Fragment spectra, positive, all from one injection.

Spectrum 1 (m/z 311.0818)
HIGH (>30%): 108.044 [C6H6NO+], 156.012 [C6H6NO2S+ (*S(=O)(=O)c1ccc(N)cc1)], 156.077 [C6H10N3O2+ (*Nc1cc(OC)nc(OC)n1)]
MID (5-30%): 92.049 [C6H6N+ (*c1ccc(N)cc1)], 154.062 [C6H8N3O2+ (*Nc1cc(OC)nc(OC)n1)], 155.070 [C8H11O3+], 157.080, 173.060, 218.025 [C6H8N3O4S+ (*S(=O)(=O)Nc1cc(OC)nc(OC)n1)], 245.105 [C12H13N4O2+ (H2O2S lost)], 311.082 [C12H15N4O4S+ (precursor)]
Interpretation: [M+H]+ of C12H14N4O4S, probably Sulfadimethoxine, COc1cc(NS(=O)(=O)c2ccc(N)cc2)nc(OC)n1. Class: Benzene and substituted derivatives. Confidence 0.79. RT = 263 s.
Candidates for C12H14N4O4S [M+H]+, with the chance of each: 0.79 Sulfadimethoxine, COc1cc(NS(=O)(=O)c2ccc(N)cc2)nc(OC)n1 | 0.09 sulphamoprine, COc1cc(OC)nc(NS(=O)(=O)c2ccc(N)cc2)n1 | 0.05 Sulfadoxine, COc1ncnc(NS(=O)(=O)c2ccc(N)cc2)c1OC | 0.07 none of these

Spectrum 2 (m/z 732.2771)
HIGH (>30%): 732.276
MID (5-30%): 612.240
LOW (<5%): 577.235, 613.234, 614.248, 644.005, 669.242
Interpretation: Candidate ion formulas, none certain: C32H46NO18+ (score 0.21, explains 83%). RT = 298 s

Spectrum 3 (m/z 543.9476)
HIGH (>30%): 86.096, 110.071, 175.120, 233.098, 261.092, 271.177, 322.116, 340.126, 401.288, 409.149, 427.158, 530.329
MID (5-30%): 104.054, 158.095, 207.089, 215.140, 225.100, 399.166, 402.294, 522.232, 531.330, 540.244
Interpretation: Fragments with one fitting formula: 86.096 C5H12N+. Often a marker: 86.096 (leucine or isoleucine immonium); isomers are possible. RT = 271 s

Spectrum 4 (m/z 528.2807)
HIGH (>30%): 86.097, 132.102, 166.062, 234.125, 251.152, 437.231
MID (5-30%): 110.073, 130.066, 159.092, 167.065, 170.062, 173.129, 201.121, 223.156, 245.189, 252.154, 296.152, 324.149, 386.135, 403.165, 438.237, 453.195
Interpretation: Fragments with one fitting formula: 159.092 C10H11N2+, 130.066 C9H8N+, 86.097 C5H12N+. Often a marker: 159.092 (tryptophan immonium), 86.097 (leucine or isoleucine immonium); isomers are possible. RT = 256 s

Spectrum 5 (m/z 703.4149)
HIGH (>30%): 183.151 [C10H19N2O+], 211.146 [C11H19N2O2+], 249.099, 342.240, 362.184, 644.011, 703.411 [C34H55N8O8+ (precursor)]
MID (5-30%): 221.104, 222.105, 245.190 [C17H25O+], 250.103, 334.187, 343.243, 363.186, 376.201, 455.324, 459.239, 572.319 [C28H42N7O6+], 573.325
LOW (<5%): 110.072 [C5H8N3+], 212.150, 622.028
Interpretation: Ion C34H55N8O8+, likely [M+H]+ of C34H54N8O8; structure open. Class: Polypeptides. Confidence 0.89. RT = 271 s

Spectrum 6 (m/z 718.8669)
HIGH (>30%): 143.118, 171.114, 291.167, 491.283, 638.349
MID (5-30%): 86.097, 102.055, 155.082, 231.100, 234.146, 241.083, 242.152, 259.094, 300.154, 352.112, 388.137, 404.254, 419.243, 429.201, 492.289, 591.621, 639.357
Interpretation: Fragments with one fitting formula: 102.055 C4H8NO2+, 86.097 C5H12N+. Often a marker: 86.097 (leucine or isoleucine immonium); isomers are possible. RT = 253 s

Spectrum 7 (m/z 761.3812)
HIGH (>30%): 434.203
MID (5-30%): 155.083, 201.123, 229.121, 263.103, 269.126, 270.109, 280.131, 337.153, 389.181, 417.180, 435.210
LOW (<5%): 70.066 [C4H8N+], 274.121, 390.188, 436.208
Interpretation: Ion formula probably C35H53N8O11+. Class: Carboxylic acids and derivatives. Confidence 0.77. RT = 248 s.
Candidates for C35H52N8O11 [M+H]+, with the chance of each: 0.10 CCC(C)C(NC(=O)C(N)CC(=O)O)C(=O)NC(C(=O)N1CCCC1C(=O)NCC(=O)NC(CC(N)=O)C(=O)NC(Cc1ccccc1)C(=O)O)C(C)C (in silico) | 0.90 none of these

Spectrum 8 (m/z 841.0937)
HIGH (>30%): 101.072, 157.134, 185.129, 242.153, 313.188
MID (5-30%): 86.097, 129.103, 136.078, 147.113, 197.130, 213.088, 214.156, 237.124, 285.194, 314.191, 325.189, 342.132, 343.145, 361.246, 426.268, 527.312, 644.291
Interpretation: Fragments with one fitting formula: 147.113 C6H15N2O2+, 101.072 C4H9N2O+, 86.097 C5H12N+. Often a marker: 86.097 (leucine or isoleucine immonium); isomers are possible. RT = 243 s

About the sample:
Species: Homo sapiens
Mass spectrometer: maXis
Study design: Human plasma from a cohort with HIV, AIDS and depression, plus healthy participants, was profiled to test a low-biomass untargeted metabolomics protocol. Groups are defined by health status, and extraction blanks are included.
Clinical group: AIDS
Material: blood plasma
Method: C18 reverse phase, positive ESI, Bruker maXis Impact HD
Extract: ethanol-water (9:1)
Project: U19 - HNRC Plasma HIV and Depression - Updated Project - ReDU
